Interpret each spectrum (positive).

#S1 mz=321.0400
123.044=11% (C7H7O2+ (C5H8Cl2N2O2 lost))
139.073=10%
151.073=16%
158.060=14% (C10H8NO+ (C2H7Cl2NO3 lost))
163.112=11% (C11H15O+ (CCl2N2O3 lost))
214.016=14%
219.032=10% (C11H8ClN2O+ (CH7ClO3 lost))
255.009=12% (C11H9Cl2N2O+ (CH6O3 lost))
255.990=60%
256.026=15%
256.993=11%
257.032=11% (C10H10ClN2O4+ (C2H5Cl lost))
273.019=100% (C11H11Cl2N2O2+ (CH4O2 lost))
274.040=22%
279.043=27% (C11H15Cl2NO3+•)
280.046=13%
285.018=59% (C12H11Cl2N2O2+ (2 H2O lost))
303.160=18%
Annotation: Ion C12H15Cl2N2O4+, likely [M+H]+ of C12H14Cl2N2O4; structure open. It comes off at 1.0 min.
Candidates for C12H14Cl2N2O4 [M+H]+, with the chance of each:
44% NC(=O)c1ccc(C(O)C(CO)NC(=O)C(Cl)Cl)cc1
56% none of these

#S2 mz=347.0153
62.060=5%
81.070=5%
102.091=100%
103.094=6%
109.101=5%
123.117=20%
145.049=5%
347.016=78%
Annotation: Low-mass fragments fit 123.117 C9H15+, 102.091 C5H12NO+, 81.070 C6H9+. Formula: undetermined. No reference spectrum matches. It comes off at 1.0 min.

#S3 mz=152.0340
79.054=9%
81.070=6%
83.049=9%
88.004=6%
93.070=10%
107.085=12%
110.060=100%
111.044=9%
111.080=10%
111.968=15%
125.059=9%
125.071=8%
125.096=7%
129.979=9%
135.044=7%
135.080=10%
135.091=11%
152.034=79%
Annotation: Formula: undetermined. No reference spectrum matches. It comes off at 1.0 min.

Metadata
Organism: Alternaria
Acquired on: Q Exactive
Preparation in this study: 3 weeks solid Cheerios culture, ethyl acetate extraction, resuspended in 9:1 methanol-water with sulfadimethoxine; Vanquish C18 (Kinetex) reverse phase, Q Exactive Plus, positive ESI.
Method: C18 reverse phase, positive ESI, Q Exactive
Time: 3 weeks
Extract: ethyl acetate
Material: fungal culture extract
Dataset: Chemical and Genetic Fungal Diversity
Tags: LCMS, ALTERNARIA
